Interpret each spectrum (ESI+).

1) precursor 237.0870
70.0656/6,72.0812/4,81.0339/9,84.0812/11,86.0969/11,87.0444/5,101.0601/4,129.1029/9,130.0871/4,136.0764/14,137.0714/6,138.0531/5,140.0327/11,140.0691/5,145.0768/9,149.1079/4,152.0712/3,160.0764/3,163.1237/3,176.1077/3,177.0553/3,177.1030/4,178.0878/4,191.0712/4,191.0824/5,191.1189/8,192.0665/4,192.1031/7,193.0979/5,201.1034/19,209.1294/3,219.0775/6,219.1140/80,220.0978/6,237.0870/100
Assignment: By mass alone: 145.0768 C9H9N2+, 137.0714 C7H9N2O+, 136.0764 C8H10NO+, 130.0871 C6H12NO2+, 129.1029 C6H13N2O+, 101.0601 C5H9O2+, 87.0444 C4H7O2+, 86.0969 C5H12N+, 84.0812 C5H10N+, 81.0339 C5H5O+, 72.0812 C4H10N+, 70.0656 C4H8N+. Possible markers: 136.0764 (tyrosine immonium). No formula scored well. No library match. CE 30.

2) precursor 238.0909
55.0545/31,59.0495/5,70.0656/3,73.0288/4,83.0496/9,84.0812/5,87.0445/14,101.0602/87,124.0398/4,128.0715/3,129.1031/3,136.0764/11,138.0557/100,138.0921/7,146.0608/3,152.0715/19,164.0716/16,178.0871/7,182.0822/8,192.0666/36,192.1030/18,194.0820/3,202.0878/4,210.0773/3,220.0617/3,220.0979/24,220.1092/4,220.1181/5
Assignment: By mass alone: 152.0715 C8H10NO2+, 138.0921 C8H12NO+, 138.0557 C7H8NO2+, 136.0764 C8H10NO+, 101.0602 C5H9O2+, 87.0445 C4H7O2+, 84.0812 C5H10N+, 83.0496 C5H7O+, 55.0545 C4H7+. No formula scored well. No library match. CE 30.

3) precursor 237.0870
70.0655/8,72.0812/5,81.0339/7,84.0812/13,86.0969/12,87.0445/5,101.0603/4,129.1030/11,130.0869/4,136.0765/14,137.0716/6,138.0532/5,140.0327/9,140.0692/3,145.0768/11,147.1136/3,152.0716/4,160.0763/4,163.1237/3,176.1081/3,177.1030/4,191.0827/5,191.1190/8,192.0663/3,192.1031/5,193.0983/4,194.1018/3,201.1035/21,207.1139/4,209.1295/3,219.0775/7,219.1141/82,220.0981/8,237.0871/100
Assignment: By mass alone: 145.0768 C9H9N2+, 137.0716 C7H9N2O+, 136.0765 C8H10NO+, 130.0869 C6H12NO2+, 129.1030 C6H13N2O+, 101.0603 C5H9O2+, 87.0445 C4H7O2+, 86.0969 C5H12N+, 84.0812 C5H10N+, 81.0339 C5H5O+, 72.0812 C4H10N+, 70.0655 C4H8N+. Possible markers: 136.0765 (tyrosine immonium), 84.0812 (lysine or pipecolate immonium). No formula scored well. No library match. CE 30.

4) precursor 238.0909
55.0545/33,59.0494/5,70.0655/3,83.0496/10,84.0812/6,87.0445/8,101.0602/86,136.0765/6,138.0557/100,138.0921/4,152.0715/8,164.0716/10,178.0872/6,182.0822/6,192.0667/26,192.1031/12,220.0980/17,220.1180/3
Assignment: By mass alone: 152.0715 C8H10NO2+, 138.0557 C7H8NO2+, 136.0765 C8H10NO+, 101.0602 C5H9O2+, 87.0445 C4H7O2+, 84.0812 C5H10N+, 83.0496 C5H7O+, 55.0545 C4H7+. Tentative formulas, best first: C12H16NO2S+, score 0.15. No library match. CE 30.

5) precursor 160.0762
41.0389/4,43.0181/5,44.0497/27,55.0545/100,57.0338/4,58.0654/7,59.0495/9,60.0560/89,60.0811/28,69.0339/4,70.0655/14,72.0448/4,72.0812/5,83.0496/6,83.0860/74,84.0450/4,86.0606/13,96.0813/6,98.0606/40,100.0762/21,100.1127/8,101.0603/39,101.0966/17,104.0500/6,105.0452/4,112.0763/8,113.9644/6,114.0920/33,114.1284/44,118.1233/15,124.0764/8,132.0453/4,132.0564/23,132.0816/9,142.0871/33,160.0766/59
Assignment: Ion C10H10NO+, likely [M+H]+ of C10H9NO; structure open. CE 50.

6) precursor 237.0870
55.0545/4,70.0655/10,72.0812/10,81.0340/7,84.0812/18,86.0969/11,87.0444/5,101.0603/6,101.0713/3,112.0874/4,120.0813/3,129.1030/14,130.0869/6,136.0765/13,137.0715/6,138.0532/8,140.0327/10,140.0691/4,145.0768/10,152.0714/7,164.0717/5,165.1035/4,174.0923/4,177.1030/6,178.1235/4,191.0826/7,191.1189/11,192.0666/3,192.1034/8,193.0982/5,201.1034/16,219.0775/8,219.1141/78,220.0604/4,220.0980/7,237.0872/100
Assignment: Neutral losses: H2O to 219.0775. By mass alone: 165.1035 C9H13N2O+, 152.0714 C8H10NO2+, 145.0768 C9H9N2+, 137.0715 C7H9N2O+, 136.0765 C8H10NO+, 130.0869 C6H12NO2+, 129.1030 C6H13N2O+, 101.0603 C5H9O2+, 87.0444 C4H7O2+, 86.0969 C5H12N+, 84.0812 C5H10N+, 81.0340 C5H5O+, 72.0812 C4H10N+, 70.0655 C4H8N+. Possible markers: 136.0765 (tyrosine immonium), 84.0812 (lysine or pipecolate immonium). No formula scored well. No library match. CE 30.

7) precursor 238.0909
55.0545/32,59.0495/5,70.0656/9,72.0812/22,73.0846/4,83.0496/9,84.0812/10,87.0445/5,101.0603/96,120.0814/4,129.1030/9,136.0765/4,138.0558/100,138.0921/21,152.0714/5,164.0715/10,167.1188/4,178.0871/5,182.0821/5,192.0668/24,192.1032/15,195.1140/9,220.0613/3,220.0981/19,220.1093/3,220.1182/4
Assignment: By mass alone: 152.0714 C8H10NO2+, 138.0921 C8H12NO+, 138.0558 C7H8NO2+, 101.0603 C5H9O2+, 87.0445 C4H7O2+, 84.0812 C5H10N+, 83.0496 C5H7O+, 72.0812 C4H10N+, 70.0656 C4H8N+, 59.0495 C3H7O+, 55.0545 C4H7+. Tentative formulas, best first: C12H16NO2S+, score 0.16. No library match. CE 30.

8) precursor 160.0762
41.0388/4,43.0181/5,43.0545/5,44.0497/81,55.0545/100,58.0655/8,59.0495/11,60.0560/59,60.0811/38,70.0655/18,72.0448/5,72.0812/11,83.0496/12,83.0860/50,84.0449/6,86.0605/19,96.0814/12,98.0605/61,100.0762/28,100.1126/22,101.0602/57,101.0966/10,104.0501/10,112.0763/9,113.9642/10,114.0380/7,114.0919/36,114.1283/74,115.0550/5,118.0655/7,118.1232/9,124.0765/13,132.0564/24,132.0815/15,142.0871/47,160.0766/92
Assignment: Ion C10H10NO+, likely [M+H]+ of C10H9NO; structure open. CE 50.

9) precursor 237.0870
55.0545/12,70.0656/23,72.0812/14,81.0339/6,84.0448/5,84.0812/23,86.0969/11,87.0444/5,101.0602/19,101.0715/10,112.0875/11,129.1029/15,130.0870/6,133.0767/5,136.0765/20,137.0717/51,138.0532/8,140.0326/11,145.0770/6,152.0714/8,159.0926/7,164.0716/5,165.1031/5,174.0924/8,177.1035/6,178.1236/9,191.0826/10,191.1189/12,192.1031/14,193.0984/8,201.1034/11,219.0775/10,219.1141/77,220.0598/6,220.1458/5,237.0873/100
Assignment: Neutral losses: H2O to 219.0775, CO2 to 193.0984, CH2O2 to 191.0826. By mass alone: 165.1031 C9H13N2O+, 159.0926 C10H11N2+, 152.0714 C8H10NO2+, 145.0770 C9H9N2+, 137.0717 C7H9N2O+, 136.0765 C8H10NO+, 133.0767 C8H9N2+, 130.0870 C6H12NO2+, 129.1029 C6H13N2O+, 101.0715 C4H9N2O+, 101.0602 C5H9O2+, 87.0444 C4H7O2+, 86.0969 C5H12N+, 84.0812 C5H10N+, 84.0448 C4H6NO+, 81.0339 C5H5O+, 72.0812 C4H10N+, 70.0656 C4H8N+, 55.0545 C4H7+. Possible markers: 136.0765 (tyrosine immonium), 84.0812 (lysine or pipecolate immonium), 70.0656 (proline immonium). No formula scored well. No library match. CE 30.

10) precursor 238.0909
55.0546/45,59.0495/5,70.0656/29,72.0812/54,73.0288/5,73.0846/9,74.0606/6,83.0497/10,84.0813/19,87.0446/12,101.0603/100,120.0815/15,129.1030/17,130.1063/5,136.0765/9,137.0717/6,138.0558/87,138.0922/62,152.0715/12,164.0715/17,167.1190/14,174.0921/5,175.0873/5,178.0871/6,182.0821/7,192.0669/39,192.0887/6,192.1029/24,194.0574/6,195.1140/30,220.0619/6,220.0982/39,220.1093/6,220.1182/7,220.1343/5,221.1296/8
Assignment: By mass alone: 152.0715 C8H10NO2+, 138.0922 C8H12NO+, 138.0558 C7H8NO2+, 136.0765 C8H10NO+, 120.0815 C8H10N+, 101.0603 C5H9O2+, 87.0446 C4H7O2+, 84.0813 C5H10N+, 83.0497 C5H7O+, 74.0606 C3H8NO+, 73.0288 C3H5O2+, 72.0812 C4H10N+, 70.0656 C4H8N+, 59.0495 C3H7O+, 55.0546 C4H7+. Possible markers: 120.0815 (phenylalanine immonium), 84.0813 (lysine or pipecolate immonium), 70.0656 (proline immonium). Tentative formulas, best first: C12H16NO2S+, score 0.44. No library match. CE 30.

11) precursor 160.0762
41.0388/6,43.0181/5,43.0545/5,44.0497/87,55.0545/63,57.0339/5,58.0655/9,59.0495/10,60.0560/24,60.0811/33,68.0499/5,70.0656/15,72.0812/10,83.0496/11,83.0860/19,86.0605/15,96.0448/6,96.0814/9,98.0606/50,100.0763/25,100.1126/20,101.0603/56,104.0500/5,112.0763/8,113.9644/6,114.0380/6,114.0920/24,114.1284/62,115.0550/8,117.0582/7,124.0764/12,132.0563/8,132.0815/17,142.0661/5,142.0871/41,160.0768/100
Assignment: Ion C10H10NO+, likely [M+H]+ of C10H9NO; structure open. CE 50.

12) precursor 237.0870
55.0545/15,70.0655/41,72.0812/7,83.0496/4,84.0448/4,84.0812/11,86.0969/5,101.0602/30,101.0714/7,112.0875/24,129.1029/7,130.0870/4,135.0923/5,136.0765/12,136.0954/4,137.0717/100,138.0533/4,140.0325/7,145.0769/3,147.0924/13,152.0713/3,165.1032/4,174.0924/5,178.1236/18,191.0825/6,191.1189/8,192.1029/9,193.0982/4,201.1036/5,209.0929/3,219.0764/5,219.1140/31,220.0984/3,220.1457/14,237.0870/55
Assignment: By mass alone: 147.0924 C9H11N2+, 137.0717 C7H9N2O+, 136.0765 C8H10NO+, 129.1029 C6H13N2O+, 101.0714 C4H9N2O+, 101.0602 C5H9O2+, 84.0812 C5H10N+, 72.0812 C4H10N+, 70.0655 C4H8N+, 55.0545 C4H7+. Possible markers: 70.0655 (proline immonium). No formula scored well. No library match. CE 30.

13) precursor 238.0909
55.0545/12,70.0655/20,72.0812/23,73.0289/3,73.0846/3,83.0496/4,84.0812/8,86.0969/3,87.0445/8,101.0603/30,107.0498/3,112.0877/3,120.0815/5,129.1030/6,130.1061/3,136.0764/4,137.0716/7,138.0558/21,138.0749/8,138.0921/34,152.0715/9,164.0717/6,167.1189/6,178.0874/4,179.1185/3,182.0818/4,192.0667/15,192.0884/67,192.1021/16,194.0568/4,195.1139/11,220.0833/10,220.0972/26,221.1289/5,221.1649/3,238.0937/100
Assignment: By mass alone: 152.0715 C8H10NO2+, 138.0921 C8H12NO+, 138.0558 C7H8NO2+, 136.0764 C8H10NO+, 120.0815 C8H10N+, 107.0498 C7H7O+, 101.0603 C5H9O2+, 87.0445 C4H7O2+, 84.0812 C5H10N+, 83.0496 C5H7O+, 72.0812 C4H10N+, 70.0655 C4H8N+, 55.0545 C4H7+. Possible markers: 70.0655 (proline immonium). No formula scored well. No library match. CE 30.

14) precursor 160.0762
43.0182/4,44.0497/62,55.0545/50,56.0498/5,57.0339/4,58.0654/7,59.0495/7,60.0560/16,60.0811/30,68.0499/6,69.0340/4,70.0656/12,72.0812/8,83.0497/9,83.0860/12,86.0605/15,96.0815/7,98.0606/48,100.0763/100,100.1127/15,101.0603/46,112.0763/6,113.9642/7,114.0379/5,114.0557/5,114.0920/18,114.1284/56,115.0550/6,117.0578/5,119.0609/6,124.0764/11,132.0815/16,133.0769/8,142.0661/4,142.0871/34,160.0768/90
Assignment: Ion C10H10NO+, likely [M+H]+ of C10H9NO; structure open. CE 50.

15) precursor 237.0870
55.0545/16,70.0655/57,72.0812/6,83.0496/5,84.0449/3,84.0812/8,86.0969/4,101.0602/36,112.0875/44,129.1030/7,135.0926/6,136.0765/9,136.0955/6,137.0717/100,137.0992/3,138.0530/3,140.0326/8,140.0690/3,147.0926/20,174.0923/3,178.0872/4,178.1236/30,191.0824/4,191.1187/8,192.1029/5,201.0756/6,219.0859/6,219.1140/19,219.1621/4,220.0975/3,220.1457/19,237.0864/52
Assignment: By mass alone: 147.0926 C9H11N2+, 137.0717 C7H9N2O+, 136.0765 C8H10NO+, 135.0926 C8H11N2+, 129.1030 C6H13N2O+, 101.0602 C5H9O2+, 84.0812 C5H10N+, 72.0812 C4H10N+, 70.0655 C4H8N+, 55.0545 C4H7+. Possible markers: 70.0655 (proline immonium). No formula scored well. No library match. CE 30.

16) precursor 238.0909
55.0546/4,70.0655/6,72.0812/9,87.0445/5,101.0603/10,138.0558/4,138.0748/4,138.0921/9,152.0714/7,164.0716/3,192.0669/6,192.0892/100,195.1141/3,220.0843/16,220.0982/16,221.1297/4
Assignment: By mass alone: 152.0714 C8H10NO2+, 138.0921 C8H12NO+, 101.0603 C5H9O2+, 87.0445 C4H7O2+, 72.0812 C4H10N+, 70.0655 C4H8N+. No formula scored well. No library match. CE 30.

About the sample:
MS platform: Thermo Orbitrap Exploris 480
Preparation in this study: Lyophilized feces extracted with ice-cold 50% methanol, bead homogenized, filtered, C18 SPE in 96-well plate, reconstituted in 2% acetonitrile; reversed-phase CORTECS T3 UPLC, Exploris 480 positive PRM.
Clinical group: ME/CFS patient
Extract: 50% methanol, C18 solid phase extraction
Material: feces
Sample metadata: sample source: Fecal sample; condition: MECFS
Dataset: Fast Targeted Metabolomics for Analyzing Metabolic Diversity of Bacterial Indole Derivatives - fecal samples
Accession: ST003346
